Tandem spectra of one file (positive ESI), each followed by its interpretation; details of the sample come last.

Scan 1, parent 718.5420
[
  (577.516, 1000) (C37H69O4+)
  (184.072, 348) (C5H15NO4P+)
  (478.329, 45) (C24H49NO6P+)
]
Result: Ion formula probably C39H77NO8P+. Observed at 408 s.

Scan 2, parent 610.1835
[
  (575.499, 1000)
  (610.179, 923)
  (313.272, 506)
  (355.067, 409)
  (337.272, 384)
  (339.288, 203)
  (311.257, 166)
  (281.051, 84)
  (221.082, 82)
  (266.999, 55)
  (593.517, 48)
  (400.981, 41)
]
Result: Reads as siloxane background ion. Observed at 451 s.

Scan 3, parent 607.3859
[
  (607.387, 1000) (C38H56O4P+ precursor)
  (495.264, 515) (C30H40O4P+)
  (551.325, 443) (C34H48O4P+)
  (439.202, 163) (C26H32O4P+)
  (383.135, 57)
  (327.077, 25) (C18H16O4P+)
]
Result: Ion C38H56O4P+, likely [M+H]+ of C38H55O4P; structure open. Observed at 453 s.
Ranked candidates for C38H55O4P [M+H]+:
  CC(C)(C)c1ccc(OP(=O)(Oc2ccc(C(C)(C)C)cc2C(C)(C)C)Oc2ccc(C(C)(C)C)cc2C(C)(C)C)cc1 (in silico): 16%
  (2-tert-butylphenyl) bis(2,4-ditert-butylphenyl) phosphate, CC(C)(C)c1ccc(OP(=O)(Oc2ccccc2C(C)(C)C)Oc2ccc(C(C)(C)C)cc2C(C)(C)C)c(C(C)(C)C)c1: 4%
  other: 80%

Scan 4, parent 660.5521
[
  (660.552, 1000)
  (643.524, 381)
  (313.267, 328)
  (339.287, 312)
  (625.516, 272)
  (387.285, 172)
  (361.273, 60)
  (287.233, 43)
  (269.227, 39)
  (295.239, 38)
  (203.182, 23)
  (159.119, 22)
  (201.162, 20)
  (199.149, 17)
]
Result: Composition C41H74NO5+; not identified further. This scan alone may not settle the call. Observed at 453 s.

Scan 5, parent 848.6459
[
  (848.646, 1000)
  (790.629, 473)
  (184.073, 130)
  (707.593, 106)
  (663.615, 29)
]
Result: Ion formula probably C50H91NO7P+. Observed at 455 s.

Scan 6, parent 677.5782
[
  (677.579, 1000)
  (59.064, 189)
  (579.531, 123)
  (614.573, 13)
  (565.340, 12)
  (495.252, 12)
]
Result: Composition C41H77N2O5+; not identified further. Another ion of the same compound would help confirm this. Observed at 466 s.

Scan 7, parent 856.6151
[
  (856.614, 1000) (C51H87NO7P+ precursor)
  (385.273, 161)
  (472.354, 130)
  (715.601, 78) (C49H79O3+)
  (796.537, 49) (C48H77O7P+•)
  (798.636, 27)
  (793.656, 26)
  (813.562, 25) (C48H80NO7P+•)
  (811.671, 22)
  (821.601, 21)
  (820.572, 19) (C51H81O6P+•)
  (796.583, 17)
  (820.531, 15)
  (794.522, 15)
  (631.615, 14)
  (811.695, 14)
  (761.488, 12)
  (657.569, 12)
  (508.262, 10)
  (761.506, 7)
]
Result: Tentatively the lipid PE O-46:9 (C51H86NO7P, [M+H]+). Observed at 467 s.

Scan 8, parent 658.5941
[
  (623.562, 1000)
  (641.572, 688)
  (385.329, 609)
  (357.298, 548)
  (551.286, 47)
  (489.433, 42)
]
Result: Losses from the precursor: NH3 to 641.572, H2O + NH3 to 623.562. Tentative formulas, best first: C39H80NO6+, score 0.82. Top candidate: [M+NH4]+ of C39H76O6. Assuming C39H80NO6+: assigned ions: 641.572 C39H77O6+, 623.562 C39H75O5+, 385.329 C23H45O4+, 357.298 C21H41O4+. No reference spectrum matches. Observed at 481 s.

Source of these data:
Source: Homo sapiens
Study design: Glioblastoma stem-like cells (GSC 8-11) were transduced with lentiviral shRNA against ACADM (two hairpins) or a scrambled control to see how lipid levels change when ACADM is knocked down. Each sample was split into four replicates for lipidomics.
Strain: GSC 8-11
Material: cultured cells
Genotype: ACADM knockdown (shACADM4)
Dataset: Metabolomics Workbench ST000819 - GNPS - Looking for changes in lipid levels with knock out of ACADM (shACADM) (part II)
